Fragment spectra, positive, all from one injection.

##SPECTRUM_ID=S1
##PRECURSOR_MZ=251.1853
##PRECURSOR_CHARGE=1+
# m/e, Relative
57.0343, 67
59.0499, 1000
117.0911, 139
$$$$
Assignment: [M+H]+ of C12H26O5; best candidate, uncertain: Tetrapropylene glycol, CC(O)COC(C)COC(C)COC(C)CO. Likely class: Organooxygen compounds. Elutes at 210 s.
Possible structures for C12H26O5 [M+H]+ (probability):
Tetrapropylene glycol, CC(O)COC(C)COC(C)COC(C)CO (52%)
CC(O)COCC(C)OC(C)COCC(C)O (7%)
1-[2-[2-(2-hydroxypropoxy)propoxy]propoxy]propan-2-ol, CC(O)COCC(C)OCC(C)OCC(C)O (6%)
3-[3-[3-(3-hydroxypropoxy)propoxy]propoxy]propan-1-ol, OCCCOCCCOCCCOCCCO (4%)
other (31%)
Annotated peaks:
57.0343 C3H5O+
59.0499 C3H7O+
117.0911 C6H13O2+

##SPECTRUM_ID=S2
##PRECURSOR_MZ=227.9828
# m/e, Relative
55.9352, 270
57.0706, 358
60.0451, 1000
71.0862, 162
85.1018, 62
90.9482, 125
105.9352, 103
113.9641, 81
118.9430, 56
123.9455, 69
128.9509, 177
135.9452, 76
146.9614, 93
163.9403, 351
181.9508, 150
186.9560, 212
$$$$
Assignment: Small ions: 60.0451 C2H6NO+. Elutes at 207 s.

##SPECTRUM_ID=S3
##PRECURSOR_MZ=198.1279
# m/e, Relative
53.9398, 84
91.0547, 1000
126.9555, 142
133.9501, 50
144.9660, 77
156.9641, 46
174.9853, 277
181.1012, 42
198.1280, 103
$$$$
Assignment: Ion formula C14H16N+; adduct and structure open. Likely class: Benzene and substituted derivatives. This scan alone may not settle the call. Elutes at 207 s.
Annotated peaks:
91.0547 C7H7+
181.1012 C14H13+ (loss of NH3)
198.1280 precursor

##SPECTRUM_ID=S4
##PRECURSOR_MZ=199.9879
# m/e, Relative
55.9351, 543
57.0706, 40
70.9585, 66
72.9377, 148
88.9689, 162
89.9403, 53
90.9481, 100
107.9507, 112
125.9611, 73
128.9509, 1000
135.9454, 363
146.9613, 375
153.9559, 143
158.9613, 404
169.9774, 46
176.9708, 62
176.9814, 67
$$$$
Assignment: Reads as inorganic or metal-containing ion. Elutes at 212 s.

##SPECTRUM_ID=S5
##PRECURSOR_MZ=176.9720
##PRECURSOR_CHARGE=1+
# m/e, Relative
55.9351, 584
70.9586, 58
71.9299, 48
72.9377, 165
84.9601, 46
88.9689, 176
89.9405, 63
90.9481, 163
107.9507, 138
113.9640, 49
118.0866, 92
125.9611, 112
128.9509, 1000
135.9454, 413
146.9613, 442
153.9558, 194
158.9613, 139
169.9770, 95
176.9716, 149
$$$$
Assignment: Reads as inorganic or metal-containing ion. Elutes at 204 s.

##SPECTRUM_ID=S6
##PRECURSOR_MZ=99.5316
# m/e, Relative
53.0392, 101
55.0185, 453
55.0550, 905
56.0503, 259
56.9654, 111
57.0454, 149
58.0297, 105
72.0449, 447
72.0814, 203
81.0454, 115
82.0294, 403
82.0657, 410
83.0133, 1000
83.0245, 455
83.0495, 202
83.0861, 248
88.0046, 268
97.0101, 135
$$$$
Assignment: No confident match or formula. Elutes at 206 s.

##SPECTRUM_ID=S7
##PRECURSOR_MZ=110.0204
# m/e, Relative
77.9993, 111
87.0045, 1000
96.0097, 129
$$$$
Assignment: Likely magnesium adduct ion: MgC2H4N3O+. This scan alone may not settle the call. Elutes at 212 s.

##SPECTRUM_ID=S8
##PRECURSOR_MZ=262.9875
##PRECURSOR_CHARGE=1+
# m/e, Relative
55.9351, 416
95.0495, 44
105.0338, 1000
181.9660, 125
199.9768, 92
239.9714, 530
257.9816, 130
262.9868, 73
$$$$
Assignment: Reads as inorganic or metal-containing ion. Elutes at 210 s.

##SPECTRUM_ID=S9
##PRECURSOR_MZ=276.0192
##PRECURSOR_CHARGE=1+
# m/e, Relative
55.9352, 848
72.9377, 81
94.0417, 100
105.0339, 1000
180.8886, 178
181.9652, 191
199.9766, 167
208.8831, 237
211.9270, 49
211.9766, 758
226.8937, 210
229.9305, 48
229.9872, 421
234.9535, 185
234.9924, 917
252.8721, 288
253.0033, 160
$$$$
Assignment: Reads as inorganic or metal-containing ion. Elutes at 209 s.

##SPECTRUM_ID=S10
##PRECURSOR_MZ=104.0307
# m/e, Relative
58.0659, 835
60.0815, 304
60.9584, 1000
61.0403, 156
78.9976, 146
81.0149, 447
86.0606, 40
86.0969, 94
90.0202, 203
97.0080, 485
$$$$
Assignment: No annotation. Elutes at 211 s.

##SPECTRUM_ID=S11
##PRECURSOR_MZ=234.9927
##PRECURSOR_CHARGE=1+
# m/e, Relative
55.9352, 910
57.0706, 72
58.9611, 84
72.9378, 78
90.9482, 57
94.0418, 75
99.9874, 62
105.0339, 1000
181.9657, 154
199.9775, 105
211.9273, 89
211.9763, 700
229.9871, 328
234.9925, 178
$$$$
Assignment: Reads as inorganic or metal-containing ion. Elutes at 210 s.

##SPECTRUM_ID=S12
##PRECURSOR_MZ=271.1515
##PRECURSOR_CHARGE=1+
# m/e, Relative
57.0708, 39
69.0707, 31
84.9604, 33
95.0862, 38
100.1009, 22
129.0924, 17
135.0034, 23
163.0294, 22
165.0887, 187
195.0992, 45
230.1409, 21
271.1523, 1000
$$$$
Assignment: Small ions: 95.0862 C7H11+, 69.0707 C5H9+, 57.0708 C4H9+. Formula candidates: C12H24NaO5+, score 0.10. Elutes at 202 s.

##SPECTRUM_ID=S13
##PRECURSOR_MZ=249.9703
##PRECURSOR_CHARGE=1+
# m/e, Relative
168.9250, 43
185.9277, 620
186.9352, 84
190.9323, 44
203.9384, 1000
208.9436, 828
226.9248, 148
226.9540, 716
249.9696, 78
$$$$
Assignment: Reads as inorganic or metal-containing ion. Elutes at 212 s.

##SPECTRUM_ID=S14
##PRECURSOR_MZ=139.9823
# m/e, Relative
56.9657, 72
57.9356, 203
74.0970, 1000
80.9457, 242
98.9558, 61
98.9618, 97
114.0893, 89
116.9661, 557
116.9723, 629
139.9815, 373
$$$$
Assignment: Reads as inorganic or metal-containing ion. Elutes at 209 s.

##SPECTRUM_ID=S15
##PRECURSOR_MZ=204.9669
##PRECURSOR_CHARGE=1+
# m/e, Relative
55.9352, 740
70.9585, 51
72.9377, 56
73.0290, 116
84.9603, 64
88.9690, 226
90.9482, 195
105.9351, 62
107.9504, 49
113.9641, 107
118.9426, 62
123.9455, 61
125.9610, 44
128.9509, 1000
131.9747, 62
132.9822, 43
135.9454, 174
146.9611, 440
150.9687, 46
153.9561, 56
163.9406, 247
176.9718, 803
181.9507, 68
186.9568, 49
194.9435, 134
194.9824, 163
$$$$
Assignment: Reads as inorganic or metal-containing ion. Elutes at 204 s.

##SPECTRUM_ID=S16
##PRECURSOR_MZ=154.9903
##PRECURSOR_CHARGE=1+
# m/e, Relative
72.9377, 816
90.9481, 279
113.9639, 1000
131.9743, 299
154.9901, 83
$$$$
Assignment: Reads as inorganic or metal-containing ion. Elutes at 213 s.

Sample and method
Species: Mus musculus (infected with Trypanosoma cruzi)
Mass spectrometer: Q Exactive
Study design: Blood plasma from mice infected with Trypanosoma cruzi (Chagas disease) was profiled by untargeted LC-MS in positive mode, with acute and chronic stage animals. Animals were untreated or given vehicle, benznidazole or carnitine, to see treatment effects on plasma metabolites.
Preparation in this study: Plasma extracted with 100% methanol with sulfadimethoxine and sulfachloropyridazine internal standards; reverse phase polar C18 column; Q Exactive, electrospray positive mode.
Run details: extract: methanol (100%); material: blood plasma; run type: standard; method: polar C18, positive mode, Q Exactive
Study: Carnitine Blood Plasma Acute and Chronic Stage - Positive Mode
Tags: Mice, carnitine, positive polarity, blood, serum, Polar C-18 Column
